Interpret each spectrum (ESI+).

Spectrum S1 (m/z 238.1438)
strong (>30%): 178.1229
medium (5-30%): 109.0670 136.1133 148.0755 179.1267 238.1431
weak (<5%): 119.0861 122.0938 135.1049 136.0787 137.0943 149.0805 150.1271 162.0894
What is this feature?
Likely formula C13H19NO3 ([M+H]+, ion C13H20NO3+). This scan alone may not settle the call. Estimated probability 0.83. tR 5.4 min.
Peak formulas, by exact mass: m/z 238.1431 precursor; m/z 178.1229 C11H16NO+ (loss of C2H4O2); m/z 148.0755 C9H10NO+ (loss of C4H10O2); m/z 119.0861 C9H11+ (loss of C4H9NO3)

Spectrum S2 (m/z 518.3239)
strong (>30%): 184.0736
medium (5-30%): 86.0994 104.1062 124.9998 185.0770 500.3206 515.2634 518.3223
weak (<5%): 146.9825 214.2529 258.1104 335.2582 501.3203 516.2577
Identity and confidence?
Likely formula C26H48NO7P ([M+H]+, ion C26H49NO7P+). Class: Glycerophospholipids. This scan alone may not settle the call. Estimated probability 0.79. tR 6.5 min.
Peak formulas, by exact mass: m/z 518.3223 precursor; m/z 184.0736 C5H15NO4P+; m/z 124.9998 C2H6O4P+; m/z 104.1062 C5H14NO+

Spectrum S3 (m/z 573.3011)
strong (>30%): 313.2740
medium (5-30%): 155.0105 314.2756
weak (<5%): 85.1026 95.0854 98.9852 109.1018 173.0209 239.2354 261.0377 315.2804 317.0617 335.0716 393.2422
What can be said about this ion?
Probably LPI 16:0, C25H49O12P, as [M+H]+. Estimated probability 0.90. tR 6.8 min.
Peak formulas, by exact mass: m/z 313.2740 C19H37O3+; m/z 155.0105 C3H8O5P+

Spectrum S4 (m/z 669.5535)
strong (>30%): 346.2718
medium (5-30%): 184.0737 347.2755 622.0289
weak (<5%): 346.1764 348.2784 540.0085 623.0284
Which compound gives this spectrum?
Ion formula probably C40H74N2NaO4+. Estimated probability 0.88. tR 7.7 min.
Peak formulas, by exact mass: m/z 346.2718 C20H37NNaO2+; m/z 184.0737 C10H11NNaO+

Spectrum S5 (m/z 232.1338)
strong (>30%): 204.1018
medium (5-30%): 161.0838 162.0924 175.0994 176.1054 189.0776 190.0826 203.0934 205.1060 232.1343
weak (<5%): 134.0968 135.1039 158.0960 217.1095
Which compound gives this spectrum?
Likely formula C14H17NO2 ([M+H]+, ion C14H18NO2+). Estimated probability 0.71. tR 5.2 min.
Peak formulas, by exact mass: m/z 232.1343 precursor; m/z 204.1018 C12H14NO2+ (loss of C2H4); m/z 175.0994 C11H13NO+•; m/z 162.0924 C10H12NO+ (loss of C4H6O); m/z 158.0960 C11H12N+ (loss of C3H6O2); m/z 134.0968 C9H12N+ (loss of C5H6O2)
Structure candidates for C14H17NO2 [M+H]+, most likely first: 6-ethoxy-2,2,4-trimethylquinolin-8-one, CCOC1=CC(=O)C2=NC(C)(C)C=C(C)C2=C1: 0.17; something else: 0.83

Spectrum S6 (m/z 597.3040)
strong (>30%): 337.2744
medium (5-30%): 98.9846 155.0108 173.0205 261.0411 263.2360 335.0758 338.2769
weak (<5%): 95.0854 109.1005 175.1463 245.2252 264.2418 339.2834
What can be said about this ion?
A weak lead: LPI 18:2, C27H49O12P, [M+H]+. Estimated probability 0.67. tR 6.6 min.
Peak formulas, by exact mass: m/z 337.2744 C21H37O3+; m/z 173.0205 C3H10O6P+; m/z 155.0108 C3H8O5P+; m/z 98.9846 H4O4P+

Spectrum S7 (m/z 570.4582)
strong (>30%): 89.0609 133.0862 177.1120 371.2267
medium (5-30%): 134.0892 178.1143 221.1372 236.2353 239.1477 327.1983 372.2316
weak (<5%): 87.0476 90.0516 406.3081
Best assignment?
Ion formula probably C29H64NO9+. This scan alone may not settle the call. Estimated probability 0.70. tR 8.1 min.
Peak formulas, by exact mass: m/z 371.2267 C16H35O9+ (loss of C13H29N); m/z 177.1120 C8H17O4+; m/z 133.0862 C6H13O3+

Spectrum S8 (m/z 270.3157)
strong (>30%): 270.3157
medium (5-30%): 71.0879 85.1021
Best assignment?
Composition C18H40N+; not identified further. This scan alone may not settle the call. tR 7.9 min.

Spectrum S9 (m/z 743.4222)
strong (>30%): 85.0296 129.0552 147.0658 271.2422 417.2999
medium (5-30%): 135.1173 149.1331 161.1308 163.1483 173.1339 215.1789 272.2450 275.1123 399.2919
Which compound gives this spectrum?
Likely formula C38H62O14 ([M+H]+, ion C38H63O14+). Class: Prenol lipids. Estimated probability 0.77. tR 5.0 min.
Peak formulas, by exact mass: m/z 417.2999 C26H41O4+; m/z 275.1123 C12H19O7+; m/z 271.2422 C20H31+; m/z 215.1789 C16H23+; m/z 163.1483 C12H19+; m/z 149.1331 C11H17+; m/z 147.0658 C6H11O4+; m/z 135.1173 C10H15+; m/z 129.0552 C6H9O3+

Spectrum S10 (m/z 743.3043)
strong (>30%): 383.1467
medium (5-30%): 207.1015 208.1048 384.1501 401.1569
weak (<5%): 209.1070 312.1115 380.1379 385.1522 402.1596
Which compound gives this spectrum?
Ion formula probably C40H48NaO12+. This scan alone may not settle the call. Estimated probability 0.79. tR 5.6 min.
Peak formulas, by exact mass: m/z 401.1569 C20H26NaO7+; m/z 383.1467 C20H24NaO6+; m/z 207.1015 C12H15O3+

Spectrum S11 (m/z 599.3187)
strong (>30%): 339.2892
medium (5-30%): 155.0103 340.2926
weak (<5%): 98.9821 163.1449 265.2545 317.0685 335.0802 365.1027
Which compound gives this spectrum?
Probably LPI 18:1, C27H51O12P, as [M+H]+. This scan alone may not settle the call. Estimated probability 0.84. tR 6.9 min.
Peak formulas, by exact mass: m/z 339.2892 C21H39O3+; m/z 155.0103 C3H8O5P+

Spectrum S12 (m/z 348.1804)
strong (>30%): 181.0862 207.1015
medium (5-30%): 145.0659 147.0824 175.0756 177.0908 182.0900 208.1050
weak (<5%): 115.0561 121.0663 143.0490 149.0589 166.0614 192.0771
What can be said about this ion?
Likely formula C19H22O5 ([M+NH4]+, ion C19H26NO5+). Estimated probability 0.70. tR 5.8 min.
Peak formulas, by exact mass: m/z 207.1015 C12H15O3+ (loss of C7H11NO2); m/z 181.0862 C10H13O3+ (loss of C9H13NO2); m/z 177.0908 C11H13O2+ (loss of C8H13NO3); m/z 175.0756 C11H11O2+ (loss of C8H15NO3); m/z 149.0589 C9H9O2+ (loss of C10H17NO3); m/z 145.0659 C10H9O+

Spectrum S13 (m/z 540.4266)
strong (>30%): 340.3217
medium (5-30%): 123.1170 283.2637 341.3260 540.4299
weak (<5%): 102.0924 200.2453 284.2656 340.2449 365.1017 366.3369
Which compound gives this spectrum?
Likely formula C31H57NO6 ([M+H]+, ion C31H58NO6+). Class: Fatty Acyls. Estimated probability 0.81. tR 7.9 min.
Peak formulas, by exact mass: m/z 540.4299 precursor; m/z 366.3369 C23H44NO2+ (loss of C8H14O4); m/z 340.3217 C21H42NO2+; m/z 283.2637 C18H35O2+; m/z 123.1170 C9H15+; m/z 102.0924 C5H12NO+
Structure candidates for C31H57NO6 [M+H]+, most likely first: CCCCCCCCCCCCCCCC(=O)OCCN1C(C)(C)CC(OC(=O)CCC(=O)O)CC1(C)C (in silico): 0.23; something else: 0.77

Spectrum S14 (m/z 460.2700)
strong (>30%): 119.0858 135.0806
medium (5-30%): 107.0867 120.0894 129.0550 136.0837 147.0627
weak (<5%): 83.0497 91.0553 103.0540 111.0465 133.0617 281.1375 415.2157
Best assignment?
Small ions: 135.0806 C9H11O+, 129.0550 C6H9O3+, 119.0858 C9H11+. No confident formula. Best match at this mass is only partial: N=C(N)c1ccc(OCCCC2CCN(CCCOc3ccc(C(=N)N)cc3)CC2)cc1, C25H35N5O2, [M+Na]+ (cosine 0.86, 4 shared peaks). tR 6.3 min.

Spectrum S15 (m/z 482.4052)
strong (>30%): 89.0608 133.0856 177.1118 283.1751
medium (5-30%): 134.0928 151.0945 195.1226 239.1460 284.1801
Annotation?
Likely formula C25H52O7 ([M+NH4]+, ion C25H56NO7+). Class: Organooxygen compounds. Estimated probability 0.88. tR 8.1 min.
Peak formulas, by exact mass: m/z 283.1751 C12H27O7+ (loss of C13H29N); m/z 195.1226 C8H19O5+
Structure candidates for C25H52O7 [M+NH4]+, most likely first: CCCCCCCCCCCCCOCCOCCOCCOCCOCCOCCO: 0.24; CCCCCCCCCCCC(C)OCCOCCOCCOCCOCCOCCO (in silico): 0.08; something else: 0.68

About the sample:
Source given for the study: food metagenome
Mass spectrometer: maXis
Material: food and beverage
Extract: ethanol
Method: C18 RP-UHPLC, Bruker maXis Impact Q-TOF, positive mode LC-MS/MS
Data set: Global Foodomics dataset 3500
Tags: food
MassIVE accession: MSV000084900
